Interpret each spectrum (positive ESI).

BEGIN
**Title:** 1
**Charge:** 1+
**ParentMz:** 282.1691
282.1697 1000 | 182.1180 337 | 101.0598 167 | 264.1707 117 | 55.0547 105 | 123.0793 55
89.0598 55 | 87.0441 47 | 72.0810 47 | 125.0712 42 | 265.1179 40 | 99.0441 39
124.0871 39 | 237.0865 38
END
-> By mass alone: 124.0871 C6H10N3+, 101.0598 C5H9O2+, 99.0441 C5H7O2+, 89.0598 C4H9O2+, 87.0441 C4H7O2+, 72.0810 C4H10N+, 55.0547 C4H7+. Often a marker: 89.0598 (polyethylene glycol unit); isomers are possible. Retention 0.6 min.

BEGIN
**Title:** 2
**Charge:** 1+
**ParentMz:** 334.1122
155.0340 1000 [C7H7O4+] | 125.0236 605 [C6H5O3+] | 137.0237 436 [C7H5O3+] | 85.0285 187 [C4H5O2+] | 220.1194 127 | 122.0715 126
168.0591 95 | 281.1497 94 | 137.0601 94 [C8H9O2+] | 127.0391 82 [C6H7O3+] | 81.0337 81 [C5H5O+] | 156.0373 79
86.0966 72 | 97.0286 62 [C5H5O2+]
END
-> Tentative composition C13H20NO9+. This scan alone may not settle the call. Retention 0.6 min.

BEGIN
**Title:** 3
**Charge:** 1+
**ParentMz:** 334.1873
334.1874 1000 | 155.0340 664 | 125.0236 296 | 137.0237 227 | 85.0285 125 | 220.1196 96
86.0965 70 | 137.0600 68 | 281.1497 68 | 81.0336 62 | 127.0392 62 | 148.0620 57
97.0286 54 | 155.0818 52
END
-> By mass alone: 155.0818 C7H11N2O2+, 148.0620 C6H6N5+, 127.0392 C6H7O3+, 125.0236 C6H5O3+, 97.0286 C5H5O2+, 86.0965 C5H12N+, 85.0285 C4H5O2+, 81.0336 C5H5O+. Retention 0.7 min.

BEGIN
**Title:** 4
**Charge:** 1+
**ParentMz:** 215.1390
121.0651 1000 [C8H9O+ (C2H10N2O2 lost)] | 198.1130 462 [C10H16NO3+ (NH3 lost)] | 189.0696 440 | 125.0236 320 | 96.0445 260 [C5H6NO+] | 169.1337 209 [C9H17N2O+ (CH2O2 lost)]
156.0894 198 | 138.0917 188 [C8H12NO+ (C2H7NO2 lost)] | 141.0662 171 [C6H9N2O2+ (C4H10O lost)] | 141.1027 158 [C7H13N2O+ (C3H6O2 lost)] | 215.1389 123 [C10H19N2O3+ (precursor)] | 197.1290 118 [C10H17N2O2+ (H2O lost)]
181.0861 118 | 86.0965 115 [C5H12N+]
END
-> C10H19N2O3+; most likely C10H18N2O3 as [M+H]+. No structure assigned. Retention 0.8 min.

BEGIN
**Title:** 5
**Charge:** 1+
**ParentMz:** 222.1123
123.0806 1000 [C8H11O+ (C4H5NO2 lost)] | 124.0760 794 [C7H10NO+ (C5H6O2 lost)] | 149.0962 788 [C10H13O+ (C2H3NO2 lost)] | 207.1384 661 | 99.0441 659 [C5H7O2+] | 119.0858 603 [C9H11+]
95.0492 550 [C6H7O+] | 200.9729 534 | 121.1014 467 [C9H13+] | 101.0598 459 [C5H9O2+] | 207.0997 446 | 109.0650 439 [C7H9O+]
155.9749 437 | 113.9638 429
END
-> C12H16NO3+; most likely C12H15NO3 as [M+H]+. No structure assigned. Retention 1.6 min.
Structure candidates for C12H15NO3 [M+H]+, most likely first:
  Metaxalone, Cc1cc(C)cc(OCC2CN=C(O)O2)c1, p=0.22
  something else, p=0.78

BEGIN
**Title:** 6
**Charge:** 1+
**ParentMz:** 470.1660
139.0393 1000 [C7H7O3+] | 291.0863 598 [C15H15O6+] | 123.0443 440 [C7H7O2+] | 165.0548 261 [C9H9O3+] | 292.0905 121 | 147.0445 81 [C9H7O2+]
207.0657 61 [C11H11O4+] | 273.0764 56 [C15H13O5+] | 404.1732 56 | 184.9167 53 | 102.1161 52 | 124.0482 51
237.0928 50 | 466.2551 50
END
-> [M+NH4]+ of C21H24O11; a weak lead is Catechin 7-O-glucopyranoside, OCC1OC(Oc2cc(O)c3c(c2)OC(c2ccc(O)c(O)c2)C(O)C3)C(O)C(O)C1O or something close to it. Retention 1.7 min.
Structure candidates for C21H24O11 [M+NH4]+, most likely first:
  Catechin 7-O-glucopyranoside, OCC1OC(Oc2cc(O)c3c(c2)OC(c2ccc(O)c(O)c2)C(O)C3)C(O)C(O)C1O, p=0.38
  Catechin 3-O-glucose, OCC1OC(OC2Cc3c(O)cc(O)cc3OC2c2ccc(O)c(O)c2)C(O)C(O)C1O, p=0.11
  Catechin-5-O-glucoside, OCC1OC(Oc2cc(O)cc3c2CC(O)C(c2ccc(O)c(O)c2)O3)C(O)C(O)C1O, p=0.10
  Catechin 3'-glucoside, OCC1OC(Oc2cc(C3Oc4cc(O)cc(O)c4CC3O)ccc2O)C(O)C(O)C1O, p=0.04
  Catechin 4'-O-glucopyranoside, OCC1OC(Oc2ccc(C3Oc4cc(O)cc(O)c4CC3O)cc2O)C(O)C(O)C1O, p=0.04
  something else, p=0.33

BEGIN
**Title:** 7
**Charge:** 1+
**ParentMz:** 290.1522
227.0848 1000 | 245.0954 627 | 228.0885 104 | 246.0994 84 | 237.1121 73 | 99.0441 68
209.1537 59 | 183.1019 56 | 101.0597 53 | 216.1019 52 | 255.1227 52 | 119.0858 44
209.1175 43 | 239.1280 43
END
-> Precursor loses C2H7N to 245.0954. By mass alone: 101.0597 C5H9O2+, 99.0441 C5H7O2+. Retention 2.4 min.

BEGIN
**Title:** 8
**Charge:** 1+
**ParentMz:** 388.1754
257.0809 1000 [C15H13O4+] | 227.0704 180 [C14H11O3+] | 258.0843 172 | 125.0964 43 [C8H13O+] | 107.0856 39 | 81.0701 37
99.0441 35 | 183.0809 34 | 89.0598 33 | 93.0700 33 | 59.0496 30 | 109.1013 30
123.0807 29 | 119.0858 29
END
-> C21H26NO6+; most likely C21H22O6 as [M+NH4]+. No structure assigned. Retention 3.5 min.

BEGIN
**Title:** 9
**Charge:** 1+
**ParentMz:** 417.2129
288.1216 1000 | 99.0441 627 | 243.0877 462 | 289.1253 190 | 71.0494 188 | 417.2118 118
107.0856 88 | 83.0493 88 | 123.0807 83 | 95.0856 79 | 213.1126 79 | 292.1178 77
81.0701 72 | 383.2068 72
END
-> Ranked ion formulas (unconfirmed): C21H29N4O5+ (score 0.40, explains 90%). By mass alone: 123.0807 C8H11O+, 107.0856 C8H11+, 99.0441 C5H7O2+, 95.0856 C7H11+, 83.0493 C5H7O+, 81.0701 C6H9+, 71.0494 C4H7O+. Retention 3.6 min.

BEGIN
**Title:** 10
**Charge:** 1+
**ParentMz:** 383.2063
135.0807 1000 [C9H11O+] | 161.0961 769 [C11H13O+] | 107.0856 766 [C8H11+] | 81.0700 705 [C6H9+] | 95.0856 657 [C7H11+] | 99.0441 633 [C5H7O2+]
119.0857 615 [C9H11+] | 173.1328 551 [C13H17+] | 121.1014 541 [C9H13+] | 133.1015 523 [C10H13+] | 93.0699 466 [C7H9+] | 267.1589 438 [C15H23O4+]
109.1013 426 [C8H13+] | 135.1171 391 [C10H15+]
END
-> C20H31O7+; most likely C20H30O7 as [M+H]+. No structure assigned. Retention 3.8 min.

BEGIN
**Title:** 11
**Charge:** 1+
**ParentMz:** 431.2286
288.1217 1000 [C13H20O7+•] | 243.0876 465 [C11H15O6+] | 125.0963 337 [C8H13O+] | 143.1069 302 [C8H15O2+] | 107.0856 247 [C8H11+] | 414.3370 239
81.0700 191 [C6H9+] | 289.1254 187 | 99.0441 183 [C5H7O2+] | 412.3215 180 | 431.2296 174 [C21H35O9+ (precursor)] | 209.1175 168 [C12H17O3+]
123.0806 156 [C8H11O+] | 146.0273 153
END
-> Tentative composition C21H35O9+. Another ion of the same compound would help confirm this. Retention 3.8 min.

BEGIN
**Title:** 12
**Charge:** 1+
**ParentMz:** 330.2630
277.2163 1000 [C18H29O2+ (2 H2O + NH3 lost)] | 95.0856 716 [C7H11+] | 109.1013 615 [C8H13+] | 149.0599 583 [C9H9O2+] | 81.0700 543 [C6H9+] | 107.0856 534 [C8H11+]
200.0711 533 | 155.1068 528 [C9H15O2+] | 295.2267 482 [C18H31O3+ (H2O + NH3 lost)] | 173.1175 438 [C9H17O3+] | 123.0807 402 [C8H11O+] | 67.0546 396 [C5H7+]
209.1540 381 | 121.1014 369 [C9H13+]
END
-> The ion is C18H36NO4+. This scan alone may not settle the call. Retention 3.9 min.

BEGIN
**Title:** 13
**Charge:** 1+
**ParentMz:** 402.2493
99.0441 1000 [C5H7O2+] | 107.0857 583 [C8H11+] | 81.0700 483 [C6H9+] | 193.1228 483 [C12H17O2+] | 211.1333 464 [C12H19O3+] | 133.1015 410 [C10H13+]
93.0699 394 [C7H9+] | 95.0856 390 [C7H11+] | 101.0597 378 [C5H9O2+] | 119.0859 338 [C9H11+] | 85.0649 332 [C5H9O+] | 175.1118 320 [C12H15O+]
113.0598 312 [C6H9O2+] | 125.0964 305 [C8H13O+]
END
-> C20H36NO7+; most likely C20H32O7 as [M+NH4]+. No structure assigned. Retention 4.1 min.

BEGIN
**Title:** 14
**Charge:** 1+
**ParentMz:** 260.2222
106.0863 1000 [C4H12NO2+ from *N(CCO)CCO] | 88.0757 571 [C4H10NO+] | 199.1696 188 [C12H23O2+ (C2H7NO lost)] | 260.2221 148 [C14H30NO3+ (precursor)] | 70.0655 74 [C4H8N+] | 95.0856 60 [C7H11+]
107.0898 59 | 81.0700 53 [C6H9+] | 71.0858 45 [C5H11+ from *CCCCC] | 200.1733 43 | 109.1012 40 [C8H13+] | 97.0650 39
189.0550 38 | 67.0546 37
END
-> [M+H]+ of C14H29NO3, probably N,N-bis(2-hydroxyethyl)decanamide, CCCCCCCCCC(=O)N(CCO)CCO. Retention 4.2 min.
Structure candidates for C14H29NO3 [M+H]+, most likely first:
  N,N-bis(2-hydroxyethyl)decanamide, CCCCCCCCCC(=O)N(CCO)CCO, p=0.74
  something else, p=0.26

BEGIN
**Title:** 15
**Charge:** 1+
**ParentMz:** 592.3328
227.1279 1000 [C12H19O4+] | 125.0964 295 [C8H13O+] | 213.1124 270 [C11H17O4+] | 189.1127 231 [C9H17O4+] | 387.2015 224 [C19H31O8+] | 97.1013 189 [C7H13+]
83.0857 176 [C6H11+] | 199.0970 134 [C10H15O4+] | 228.1314 131 | 171.1019 116 [C9H15O3+] | 143.0706 112 [C7H11O3+] | 415.2322 99 [C21H35O8+]
401.2178 91 [C20H33O8+] | 153.0910 82 [C9H13O2+]
END
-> Tentative composition C28H50NO12+. Retention 4.5 min.

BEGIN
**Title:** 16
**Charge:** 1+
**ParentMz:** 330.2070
330.2064 1000 [C20H28NO3+ (precursor)] | 95.0856 275 [C7H11+] | 81.0700 231 [C6H9+] | 293.2112 230 | 277.2164 223 | 149.0599 196 [C9H9O2+]
121.1014 181 [C9H13+] | 109.1013 173 [C8H13+] | 107.0856 170 [C8H11+] | 67.0546 163 [C5H7+] | 295.2273 159 | 86.0965 158 [C5H12N+]
279.2320 147 | 93.0699 131 [C7H9+]
END
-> Tentative composition C20H28NO3+. Retention 4.5 min.

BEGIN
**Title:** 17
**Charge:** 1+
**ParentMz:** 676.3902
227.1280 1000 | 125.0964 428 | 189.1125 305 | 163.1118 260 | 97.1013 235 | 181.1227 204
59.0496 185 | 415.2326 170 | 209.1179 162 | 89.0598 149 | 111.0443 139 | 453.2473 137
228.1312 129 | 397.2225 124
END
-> Ranked ion formulas (unconfirmed): C33H58NO13+ (score 0.69, explains 89%). Top candidate: [M+NH4]+ of C33H54O13. If C33H58NO13+: fragments: 453.2473 C24H37O8+, 415.2326 C21H35O8+, 397.2225 C21H33O7+, 227.1280 C12H19O4+, 209.1179 C12H17O3+, 189.1125 C9H17O4+, 181.1227 C11H17O2+, 163.1118 C11H15O+, 125.0964 C8H13O+, 111.0443 C6H7O2+, 97.1013 C7H13+, 89.0598 C4H9O2+, 59.0496 C3H7O+. Retention 4.8 min.

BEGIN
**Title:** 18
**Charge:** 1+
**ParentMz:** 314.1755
295.2268 1000 | 149.0599 869 [C9H9O2+] | 112.0758 630 [C6H10NO+] | 228.0737 543 | 95.0856 512 [C7H11+] | 131.0494 506 [C9H7O+]
277.2163 494 | 81.0700 490 [C6H9+] | 161.0597 441 [C10H9O2+] | 67.0546 434 [C5H7+] | 314.1756 398 [C19H24NO3+ (precursor)] | 71.0858 397 [C5H11+]
109.1013 393 [C8H13+] | 141.1277 377 [C9H17O+]
END
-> The ion is C19H24NO3+. Retention 5.0 min.

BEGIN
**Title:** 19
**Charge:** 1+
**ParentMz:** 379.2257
175.0158 1000 | 193.0264 309 [C11H6NaO2+] | 249.0887 299 [C15H14NaO2+] | 55.0184 85 [C3H3O+] | 81.0700 69 [C6H9+] | 123.0806 63 [C8H11O+]
176.0190 56 | 147.1166 55 [C11H15+] | 271.8238 47 | 95.0854 47 [C7H11+] | 97.0651 47 [C6H9O+] | 203.1445 47
71.0495 47 [C4H7O+] | 152.0429 45
END
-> Tentative composition C23H32NaO3+. Another ion of the same compound would help confirm this. Retention 5.3 min.

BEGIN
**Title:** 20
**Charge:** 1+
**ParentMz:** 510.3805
165.0912 1000 [C10H13O2+] | 189.1279 117 [C13H17O+] | 166.0947 101 | 149.0963 91 [C10H13O+] | 81.0701 84 [C6H9+] | 89.0599 80
95.0857 66 [C7H11+] | 55.0548 62 [C4H7+] | 305.2486 42 [C20H33O2+] | 109.1014 42 [C8H13+] | 133.1017 41 [C10H13+] | 123.1172 40
85.0649 39 | 135.1172 39
END
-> Tentative composition C29H52NO6+. Retention 5.3 min.

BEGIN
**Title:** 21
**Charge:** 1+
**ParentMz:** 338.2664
338.2666 1000 [C18H37NNaO3+ (precursor)] | 112.0758 404 [C6H10NO+] | 179.1307 210 | 131.0494 199 | 161.0598 166 | 303.2317 74
95.0854 68 [C7H11+] | 81.0700 65 [C6H9+] | 121.1013 63 [C9H13+] | 69.0702 49 [C5H9+] | 109.1012 48 [C8H13+] | 84.0809 45 [C5H10N+]
97.1013 40 [C7H13+] | 138.0918 36 [C8H12NO+]
END
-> Tentative composition C18H37NNaO3+. Another ion of the same compound would help confirm this. Retention 5.4 min.

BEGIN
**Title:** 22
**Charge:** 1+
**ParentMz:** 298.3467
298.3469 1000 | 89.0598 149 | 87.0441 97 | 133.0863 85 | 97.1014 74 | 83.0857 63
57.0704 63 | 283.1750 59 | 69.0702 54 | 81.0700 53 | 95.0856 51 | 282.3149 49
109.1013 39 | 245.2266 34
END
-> Tentative composition C20H44N+. This scan alone may not settle the call. Retention 5.6 min.

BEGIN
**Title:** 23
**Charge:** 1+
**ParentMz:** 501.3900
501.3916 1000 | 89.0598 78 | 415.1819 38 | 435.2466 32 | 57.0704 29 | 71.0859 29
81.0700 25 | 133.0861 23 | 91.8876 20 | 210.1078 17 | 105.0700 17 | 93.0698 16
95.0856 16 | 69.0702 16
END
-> By mass alone: 133.0861 C6H13O3+, 105.0700 C8H9+, 95.0856 C7H11+, 93.0698 C7H9+, 89.0598 C4H9O2+, 81.0700 C6H9+, 71.0859 C5H11+, 69.0702 C5H9+, 57.0704 C4H9+. Often a marker: 133.0861 (polyethylene glycol unit), 89.0598 (polyethylene glycol unit); isomers are possible. Retention 6.0 min.

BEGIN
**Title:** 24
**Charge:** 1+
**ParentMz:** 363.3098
89.0597 1000 | 71.0858 959 [C5H11+] | 321.2400 921 | 103.0390 906 [C4H7O3+] | 57.0703 872 [C4H9+] | 85.1013 596 [C6H13+]
119.0705 546 [C5H11O3+] | 322.2435 501 | 87.0441 481 [C4H7O2+] | 103.0754 395 [C5H11O2+] | 165.0759 344 [C6H13O5+] | 107.0704 340 [C4H11O3+]
147.0654 314 [C6H11O4+] | 133.0861 278
END
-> Likely 3,6,9,12-Tetraoxatetracosan-1-ol, CCCCCCCCCCCCOCCOCCOCCOCCO or a close isomer (C20H42O5, [M+H]+). Likely class: Organooxygen compounds. Retention 6.1 min.
Structure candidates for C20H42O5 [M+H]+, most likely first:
  3,6,9,12-Tetraoxatetracosan-1-ol, CCCCCCCCCCCCOCCOCCOCCOCCO, p=0.19
  2-[2-[2-[2-(3-methylundecoxy)ethoxy]ethoxy]ethoxy]ethanol, CCCCCCCCC(C)CCOCCOCCOCCOCCO, p=0.05
  something else, p=0.76

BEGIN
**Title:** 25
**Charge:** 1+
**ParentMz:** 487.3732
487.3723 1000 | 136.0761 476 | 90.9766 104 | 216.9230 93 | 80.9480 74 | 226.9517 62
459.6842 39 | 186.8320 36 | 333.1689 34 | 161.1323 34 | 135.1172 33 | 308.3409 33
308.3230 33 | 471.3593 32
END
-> By mass alone: 161.1323 C12H17+, 136.0761 C8H10NO+, 135.1172 C10H15+. Often a marker: 136.0761 (tyrosine immonium); isomers are possible. Retention 6.2 min.

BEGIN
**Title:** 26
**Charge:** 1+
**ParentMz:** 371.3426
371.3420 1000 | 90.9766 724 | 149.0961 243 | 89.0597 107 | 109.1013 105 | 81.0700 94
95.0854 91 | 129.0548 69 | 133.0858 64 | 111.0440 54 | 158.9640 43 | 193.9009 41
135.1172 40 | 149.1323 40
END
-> By mass alone: 149.1323 C11H17+, 149.0961 C10H13O+, 135.1172 C10H15+, 133.0858 C6H13O3+, 129.0548 C6H9O3+, 111.0440 C6H7O2+, 109.1013 C8H13+, 95.0854 C7H11+, 89.0597 C4H9O2+, 81.0700 C6H9+. Retention 6.3 min.

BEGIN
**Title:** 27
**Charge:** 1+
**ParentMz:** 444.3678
99.0805 1000 [C6H11O+] | 165.0911 386 [C10H13O2+] | 113.0962 179 [C7H13O+] | 69.0702 91 [C5H9+] | 57.0703 70 [C4H9+] | 100.0838 62
109.1013 55 [C8H13+] | 427.3557 54 | 95.0855 54 [C7H11+] | 83.0856 54 [C6H11+] | 85.0649 52 [C5H9O+] | 81.0699 41 [C6H9+]
166.0944 41 | 71.0858 40 [C5H11+]
END
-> Tentative composition C25H50NO5+. Retention 7.2 min.

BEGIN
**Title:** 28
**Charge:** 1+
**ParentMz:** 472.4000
127.1120 1000 [C8H15O+] | 141.1278 283 [C9H17O+] | 109.1013 239 [C8H13+] | 57.0704 214 [C4H9+] | 111.0444 128 [C6H7O2+] | 129.0552 127 [C6H9O3+]
160.0761 118 [C10H10NO+] | 123.1171 107 [C9H15+] | 71.0860 105 [C5H11+] | 64.9779 85 | 85.1014 81 [C6H13+] | 128.1155 75
83.0858 74 [C6H11+] | 101.0599 70 [C5H9O2+]
END
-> Tentative composition C27H54NO5+. Retention 7.4 min.

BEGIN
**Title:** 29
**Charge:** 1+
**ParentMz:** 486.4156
141.1278 1000 [C9H17O+] | 123.1171 348 [C9H15+] | 71.0858 233 [C5H11+] | 57.0704 228 [C4H9+] | 155.1433 225 [C10H19O+] | 129.0549 178 [C6H9O3+]
101.0598 172 [C5H9O2+] | 85.1013 124 [C6H13+] | 137.1326 123 [C10H17+] | 95.0856 106 [C7H11+] | 83.0857 99 [C6H11+] | 111.0441 96 [C6H7O2+]
142.1310 94 | 91.8876 89
END
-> Tentative composition C28H56NO5+. Retention 7.5 min.

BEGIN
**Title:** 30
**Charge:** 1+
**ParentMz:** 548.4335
165.0912 1000 [C10H13O2+] | 265.1070 904 [C14H17O5+] | 266.1103 164 | 149.0962 158 [C10H13O+] | 83.0857 154 [C6H11+] | 71.0859 132 [C5H11+]
69.0702 124 [C5H9+] | 166.0946 117 | 153.0912 115 [C9H13O2+] | 97.1013 114 [C7H13+] | 57.0704 104 [C4H9+] | 431.3888 103 [C29H51O2+]
111.1170 81 [C8H15+] | 147.0805 60 [C10H11O+]
END
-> Likely vitamin e succinate, Cc1c(C)c2c(c(C)c1OC(=O)CCC(=O)O)CCC(C)(CCCC(C)CCCC(C)CCCC(C)C)O2 or a close isomer (C33H54O5, [M+NH4]+). Retention 8.2 min.
Structure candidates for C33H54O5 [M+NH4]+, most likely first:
  vitamin e succinate, Cc1c(C)c2c(c(C)c1OC(=O)CCC(=O)O)CCC(C)(CCCC(C)CCCC(C)CCCC(C)C)O2, p=0.72
  Cc1c(C)c(OC(=O)CCC(=O)O)c(C)c2c1CCC(C)(CCCC(C)CCCC(C)CCCC(C)C)O2, p=0.09
  COC(=O)CC(=O)Oc1c(C)c(C)c2c(c1C)CCC(C)(CCCC(C)CCCC(C)CCCC(C)C)O2, p=0.06
  CC(=O)OCC(=O)Oc1c(C)c(C)c2c(c1C)CCC(C)(CCCC(C)CCCC(C)CCCC(C)C)O2, p=0.06
  C=CC(O)OC(=O)Oc1c(C)c(C)c2c(c1C)CCC(C)(CCCC(C)CCCC(C)CCCC(C)C)O2, p=0.03
  something else, p=0.04

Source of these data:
Sample origin: Homo sapiens
Mass spectrometer: Q Exactive
Study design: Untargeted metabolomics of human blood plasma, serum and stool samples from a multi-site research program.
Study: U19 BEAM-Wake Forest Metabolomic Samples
Tags: Serum, Plasma, Fecal
Repository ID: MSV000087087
